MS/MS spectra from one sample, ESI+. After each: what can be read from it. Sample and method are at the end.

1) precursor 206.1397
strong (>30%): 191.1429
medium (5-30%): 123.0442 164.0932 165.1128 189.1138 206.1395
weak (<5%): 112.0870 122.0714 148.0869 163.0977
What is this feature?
Unknown. Eluted at 11.3 min.

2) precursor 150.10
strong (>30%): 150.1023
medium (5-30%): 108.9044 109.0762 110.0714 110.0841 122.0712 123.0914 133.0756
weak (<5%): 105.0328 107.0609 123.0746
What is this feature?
Not annotated. Eluted at 11.5 min.

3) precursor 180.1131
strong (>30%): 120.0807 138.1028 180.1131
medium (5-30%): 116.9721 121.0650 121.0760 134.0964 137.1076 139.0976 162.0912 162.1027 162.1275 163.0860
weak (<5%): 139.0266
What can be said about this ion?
Small ions: 139.0976 C6H11N4+, 137.1076 C8H13N2+, 134.0964 C9H12N+, 121.0760 C7H9N2+, 121.0650 C8H9O+, 120.0807 C8H10N+. Possible markers: 120.0807 (phenylalanine immonium). Eluted at 11.5 min.

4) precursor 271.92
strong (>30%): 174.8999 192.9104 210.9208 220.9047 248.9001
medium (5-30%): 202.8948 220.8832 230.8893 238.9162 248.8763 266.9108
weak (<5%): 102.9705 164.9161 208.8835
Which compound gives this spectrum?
Reads as inorganic or metal-containing ion. Eluted at 11.6 min.

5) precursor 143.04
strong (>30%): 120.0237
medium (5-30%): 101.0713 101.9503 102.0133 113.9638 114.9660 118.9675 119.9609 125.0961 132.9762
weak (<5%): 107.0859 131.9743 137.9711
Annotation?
Not annotated. Eluted at 11.6 min.

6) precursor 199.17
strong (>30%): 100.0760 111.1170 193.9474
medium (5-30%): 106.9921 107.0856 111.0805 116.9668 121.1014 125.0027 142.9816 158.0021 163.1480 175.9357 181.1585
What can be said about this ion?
Small ions: 111.1170 C8H15+, 111.0805 C7H11O+. Eluted at 11.9 min.

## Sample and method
The study covers: Homo sapiens, Felis catus
Mass spectrometer: qExactive
Method: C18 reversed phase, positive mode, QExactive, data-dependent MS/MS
Extract: 70% methanol swab extract
Project: Fermentation Festival Samples GNPS
